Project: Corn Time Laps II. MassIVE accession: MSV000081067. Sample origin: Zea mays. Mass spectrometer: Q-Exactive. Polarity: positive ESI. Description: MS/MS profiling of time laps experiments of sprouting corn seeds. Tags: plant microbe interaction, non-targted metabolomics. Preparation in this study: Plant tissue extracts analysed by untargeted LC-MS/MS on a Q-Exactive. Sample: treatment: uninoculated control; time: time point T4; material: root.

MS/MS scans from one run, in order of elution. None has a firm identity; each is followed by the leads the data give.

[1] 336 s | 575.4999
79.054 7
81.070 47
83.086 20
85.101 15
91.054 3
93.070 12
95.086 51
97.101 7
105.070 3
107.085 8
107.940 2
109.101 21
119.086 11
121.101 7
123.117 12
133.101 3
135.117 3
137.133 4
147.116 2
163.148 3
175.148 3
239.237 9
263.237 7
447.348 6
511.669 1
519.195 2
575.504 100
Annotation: Low-mass fragments fit 163.148 C12H19+, 137.133 C10H17+, 135.117 C10H15+, 133.101 C10H13+, 123.117 C9H15+, 121.101 C9H13+, 119.086 C9H11+, 109.101 C8H13+, 107.085 C8H11+, 105.070 C8H9+, 97.101 C7H13+, 95.086 C7H11+, 93.070 C7H9+, 91.054 C7H7+, 85.101 C6H13+, 83.086 C6H11+, 81.070 C6H9+, 79.054 C6H7+. No confident formula. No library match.

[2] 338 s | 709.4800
81.070 14 C6H9+
95.085 15 C7H11+
97.100 3
109.100 3
134.982 96 CH5NaO4P+
235.951 3
439.203 6
440.205 4
448.339 4
495.266 16
496.268 24
552.328 16
575.501 24
597.485 100
608.396 21
621.604 4
664.456 13
709.478 31 C38H71NaO8P+ precursor
Annotation: C38H71NaO8P+; most likely C38H71O8P as [M+Na]+. No structure assigned. Likely class: Glycerophospholipids. Estimated probability 0.92.
Ranked candidates for C38H71O8P [M+Na]+: CCCCCC=CCC=CCCCCCCCC(=O)OC(COC(=O)CCCCCCCCCCCCCCC)COP(=O)(O)OC: 0.30; CCCC=CCC=CCCCCCCCC(=O)OC(COC(=O)CCCCCCCCCCCCCCCCC)COP(=O)(O)OC: 0.05; CCCCCCC=CCC=CCCCCCCCC(=O)OC(COC(=O)CCCCCCCCCCCCCC)COP(=O)(O)OC: 0.05; CCCCC=CCCCCCCCC(=O)OCC(COP(=O)(O)OC)OC(=O)CCCCCCCCCC=CCCCCCCCC: 0.04; CCCCC=CCC=CCCCCCCCC(=O)OC(COC(=O)CCCCCCCCCCCCCCCC)COP(=O)(O)OC: 0.03; none of these: 0.53

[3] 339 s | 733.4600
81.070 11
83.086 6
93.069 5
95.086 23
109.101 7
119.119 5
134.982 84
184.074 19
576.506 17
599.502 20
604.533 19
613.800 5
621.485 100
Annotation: Ion formula probably C40H69NaO8P+. What was isolated is the M+2 isotope of that ion. Estimated probability 0.56.
